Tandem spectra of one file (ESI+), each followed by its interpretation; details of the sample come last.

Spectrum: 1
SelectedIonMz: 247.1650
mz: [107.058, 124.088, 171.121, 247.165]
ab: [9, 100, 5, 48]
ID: The ion is C12H19N6+. A better scan would help confirm this. Retention time: 473 s.

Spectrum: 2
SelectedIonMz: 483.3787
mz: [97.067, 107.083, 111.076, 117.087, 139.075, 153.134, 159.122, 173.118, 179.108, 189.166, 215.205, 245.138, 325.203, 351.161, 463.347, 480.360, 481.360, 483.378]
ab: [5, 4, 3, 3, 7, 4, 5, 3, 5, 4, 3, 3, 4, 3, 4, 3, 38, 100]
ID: Tentative composition C30H52NaO3+. A better scan would help confirm this. Retention time: 473 s.

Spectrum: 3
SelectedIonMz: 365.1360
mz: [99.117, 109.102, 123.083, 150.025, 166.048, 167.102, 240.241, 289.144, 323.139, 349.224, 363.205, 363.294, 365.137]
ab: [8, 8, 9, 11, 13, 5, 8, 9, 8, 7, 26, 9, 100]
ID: Tentative composition C20H22NaO5+. A better scan would help confirm this. Retention time: 473 s.

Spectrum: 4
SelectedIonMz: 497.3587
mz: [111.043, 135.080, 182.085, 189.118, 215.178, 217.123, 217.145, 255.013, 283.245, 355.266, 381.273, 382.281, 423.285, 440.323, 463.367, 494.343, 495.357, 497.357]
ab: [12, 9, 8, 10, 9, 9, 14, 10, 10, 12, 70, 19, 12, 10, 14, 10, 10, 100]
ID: Ion C30H50NaO4+, likely [M+Na]+ of C30H50O4; structure open. A better scan would help confirm this. Confidence 0.88. Retention time: 474 s.
Assigned peaks: 135.080: C9H11O+ | 217.123: C14H17O2+ | 381.273: C24H38NaO2+ | 423.285: C26H40NaO3+ (loss of C4H10O) | 497.357: C30H50NaO4+ (precursor)

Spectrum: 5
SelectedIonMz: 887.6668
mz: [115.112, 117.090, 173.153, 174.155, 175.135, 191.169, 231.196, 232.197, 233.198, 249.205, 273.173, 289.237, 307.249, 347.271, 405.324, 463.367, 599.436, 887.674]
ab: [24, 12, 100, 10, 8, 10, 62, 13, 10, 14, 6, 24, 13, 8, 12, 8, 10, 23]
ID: Tentative composition C46H95O15+. Likely class: Organooxygen compounds. Confidence 0.64. Retention time: 474 s.
Structure candidates for C46H94O15 [M+H]+, most likely first: CCCCOCC(C)OCC(C)OCC(C)OCC(C)OCC(C)OCC(C)OCC(C)OCC(C)OCC(C)OCC(C)OCC(C)OCC(C)OCC(C)OCC(C)O, p=37% | CCCCOC(C)COC(C)COC(C)COC(C)COC(C)COC(C)COC(C)COC(C)COC(C)COC(C)COC(C)COC(C)COC(C)COC(C)CO, p=14% | not listed, p=49%
Assigned peaks: 115.112: C7H15O+ | 117.090: C6H13O2+ | 173.153: C10H21O2+ | 231.196: C13H27O3+ | 249.205: C13H29O4+ | 289.237: C16H33O4+ | 307.249: C16H35O5+ | 347.271: C26H35+ | 599.436: C30H63O11+ | 887.674: C46H95O15+ (precursor)

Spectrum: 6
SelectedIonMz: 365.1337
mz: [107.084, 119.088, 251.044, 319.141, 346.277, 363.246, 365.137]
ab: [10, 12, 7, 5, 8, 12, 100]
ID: Tentative composition C20H22NaO5+. A better scan would help confirm this. Retention time: 475 s.

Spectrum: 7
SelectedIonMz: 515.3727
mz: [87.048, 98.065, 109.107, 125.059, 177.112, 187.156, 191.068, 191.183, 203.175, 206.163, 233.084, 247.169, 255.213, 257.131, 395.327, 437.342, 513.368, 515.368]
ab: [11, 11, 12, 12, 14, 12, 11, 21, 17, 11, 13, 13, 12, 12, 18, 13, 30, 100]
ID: Tentative composition C32H51O5+. A better scan would help confirm this. Retention time: 476 s.

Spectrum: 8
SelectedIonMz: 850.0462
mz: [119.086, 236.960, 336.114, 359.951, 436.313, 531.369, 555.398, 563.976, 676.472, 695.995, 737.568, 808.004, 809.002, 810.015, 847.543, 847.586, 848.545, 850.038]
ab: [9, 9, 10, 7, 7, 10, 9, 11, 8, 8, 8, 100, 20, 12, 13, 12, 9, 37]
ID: Losses from the precursor: C3H6 to 808.004. Low-mass fragments fit 119.086 C9H11+. Retention time: 477 s.

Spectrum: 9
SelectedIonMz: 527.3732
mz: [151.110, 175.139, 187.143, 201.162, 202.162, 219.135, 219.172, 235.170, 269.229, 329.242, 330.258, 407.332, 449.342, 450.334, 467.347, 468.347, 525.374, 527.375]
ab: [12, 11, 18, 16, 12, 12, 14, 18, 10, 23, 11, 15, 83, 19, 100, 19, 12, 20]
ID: Tentative composition C33H51O5+. A better scan would help confirm this. Some main peaks are unassigned, so the spectrum may be mixed. Retention time: 478 s.

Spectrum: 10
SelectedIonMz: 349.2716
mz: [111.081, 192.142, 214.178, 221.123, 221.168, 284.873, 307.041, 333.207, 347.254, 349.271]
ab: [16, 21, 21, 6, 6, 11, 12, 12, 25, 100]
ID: Tentative composition C22H37O3+. A better scan would help confirm this. Retention time: 479 s.

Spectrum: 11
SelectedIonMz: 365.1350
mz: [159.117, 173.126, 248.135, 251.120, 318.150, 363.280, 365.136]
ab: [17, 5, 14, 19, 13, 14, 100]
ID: Tentative composition C20H22NaO5+. A better scan would help confirm this. Retention time: 480 s.

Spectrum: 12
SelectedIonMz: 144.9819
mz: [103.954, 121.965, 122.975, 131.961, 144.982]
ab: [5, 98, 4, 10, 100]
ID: Likely inorganic or metal-containing ion. Confidence 0.80. Retention time: 481 s.

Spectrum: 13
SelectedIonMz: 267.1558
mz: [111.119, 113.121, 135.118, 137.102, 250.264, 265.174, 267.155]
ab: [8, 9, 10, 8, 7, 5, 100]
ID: The ion is C13H24NaO4+. A better scan would help confirm this. Retention time: 482 s.

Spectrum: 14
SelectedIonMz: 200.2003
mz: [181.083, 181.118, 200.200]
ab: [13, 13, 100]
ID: Tentative composition C12H26NO+. Retention time: 483 s.

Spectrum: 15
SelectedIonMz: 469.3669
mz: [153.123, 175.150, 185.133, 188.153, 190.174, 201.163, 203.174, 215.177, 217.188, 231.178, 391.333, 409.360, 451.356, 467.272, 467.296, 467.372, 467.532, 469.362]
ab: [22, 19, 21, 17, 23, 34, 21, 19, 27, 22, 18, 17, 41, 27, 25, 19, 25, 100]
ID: Losses from the precursor: H2O to 451.356. Retention time: 484 s.

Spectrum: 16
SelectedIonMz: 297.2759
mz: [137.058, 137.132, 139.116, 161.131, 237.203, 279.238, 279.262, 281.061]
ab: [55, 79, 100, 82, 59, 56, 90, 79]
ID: The ion is C19H37O2+. A better scan would help confirm this. Retention time: 484 s.

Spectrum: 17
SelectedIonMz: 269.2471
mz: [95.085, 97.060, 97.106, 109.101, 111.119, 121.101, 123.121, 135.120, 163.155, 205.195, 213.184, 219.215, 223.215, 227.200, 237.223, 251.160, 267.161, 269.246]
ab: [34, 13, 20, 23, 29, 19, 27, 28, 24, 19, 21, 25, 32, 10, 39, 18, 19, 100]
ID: The ion is C17H33O2+. Retention time: 485 s.

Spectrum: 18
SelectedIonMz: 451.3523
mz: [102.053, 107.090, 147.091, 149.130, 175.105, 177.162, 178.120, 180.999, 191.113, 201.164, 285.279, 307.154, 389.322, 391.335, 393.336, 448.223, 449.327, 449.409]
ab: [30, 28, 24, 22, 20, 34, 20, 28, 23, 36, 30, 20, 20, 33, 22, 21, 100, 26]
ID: The ion is C31H47O2+. A better scan would help confirm this. Retention time: 485 s.

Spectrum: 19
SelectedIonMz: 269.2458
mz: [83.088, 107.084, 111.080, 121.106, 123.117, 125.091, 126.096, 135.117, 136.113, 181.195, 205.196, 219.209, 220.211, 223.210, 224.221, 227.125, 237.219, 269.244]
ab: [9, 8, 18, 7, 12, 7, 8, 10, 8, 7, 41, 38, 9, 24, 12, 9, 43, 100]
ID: Losses from the precursor: CH4O to 237.219. Tentative formulas, best first: C17H33O2+ (46% of fragment height). Assuming C17H33O2+: assigned ions: 237.219 C16H29O+, 219.209 C16H27+, 205.196 C15H25+, 181.195 C13H25+, 135.117 C10H15+, 123.117 C9H15+, 111.080 C7H11O+. Retention time: 486 s.

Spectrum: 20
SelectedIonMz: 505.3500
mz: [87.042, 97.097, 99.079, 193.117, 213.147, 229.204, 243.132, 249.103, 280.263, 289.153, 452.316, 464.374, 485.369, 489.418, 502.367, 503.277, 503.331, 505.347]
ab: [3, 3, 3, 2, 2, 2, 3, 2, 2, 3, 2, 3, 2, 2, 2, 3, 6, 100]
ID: Tentative composition C30H49O6+. A better scan would help confirm this. Retention time: 487 s.

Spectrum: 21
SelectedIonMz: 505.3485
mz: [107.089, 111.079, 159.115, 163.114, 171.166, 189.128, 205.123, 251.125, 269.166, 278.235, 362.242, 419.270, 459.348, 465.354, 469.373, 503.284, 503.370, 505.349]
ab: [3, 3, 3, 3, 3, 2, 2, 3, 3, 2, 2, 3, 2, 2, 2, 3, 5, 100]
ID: Tentative composition C30H49O6+. A better scan would help confirm this. Retention time: 488 s.

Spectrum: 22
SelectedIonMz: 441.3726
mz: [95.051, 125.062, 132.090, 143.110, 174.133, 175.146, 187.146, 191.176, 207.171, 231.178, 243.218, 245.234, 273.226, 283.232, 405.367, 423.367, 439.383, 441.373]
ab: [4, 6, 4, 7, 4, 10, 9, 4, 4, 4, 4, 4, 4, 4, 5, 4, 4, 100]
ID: Tentative composition C30H49O2+. Retention time: 489 s.

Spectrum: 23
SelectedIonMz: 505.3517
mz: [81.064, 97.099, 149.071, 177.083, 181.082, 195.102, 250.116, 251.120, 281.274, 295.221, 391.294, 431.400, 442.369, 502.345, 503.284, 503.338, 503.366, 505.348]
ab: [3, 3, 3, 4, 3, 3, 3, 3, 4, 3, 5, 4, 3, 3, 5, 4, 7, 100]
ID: Tentative composition C30H49O6+. A better scan would help confirm this. Retention time: 489 s.

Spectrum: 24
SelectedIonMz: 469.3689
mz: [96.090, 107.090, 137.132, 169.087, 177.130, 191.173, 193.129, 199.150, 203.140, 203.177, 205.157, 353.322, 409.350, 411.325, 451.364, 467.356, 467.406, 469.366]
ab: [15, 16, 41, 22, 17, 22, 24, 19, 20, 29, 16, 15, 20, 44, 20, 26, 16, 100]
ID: Tentative composition C31H49O3+. A better scan would help confirm this. Retention time: 490 s.

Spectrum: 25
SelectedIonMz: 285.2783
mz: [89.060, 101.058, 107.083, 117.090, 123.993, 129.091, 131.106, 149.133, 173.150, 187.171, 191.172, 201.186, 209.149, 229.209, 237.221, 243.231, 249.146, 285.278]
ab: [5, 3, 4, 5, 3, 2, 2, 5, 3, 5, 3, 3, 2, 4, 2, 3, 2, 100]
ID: Ion C18H37O2+, likely [M+H]+ of C18H36O2; structure open. Retention time: 491 s.

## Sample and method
Species: Homo sapiens
MS platform: maXis
Preparation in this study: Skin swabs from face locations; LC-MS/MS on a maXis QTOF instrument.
Run details: treatment: Colgate facial cleanser; material: facial skin swab; time: day 1, 24 hours after first use
Project: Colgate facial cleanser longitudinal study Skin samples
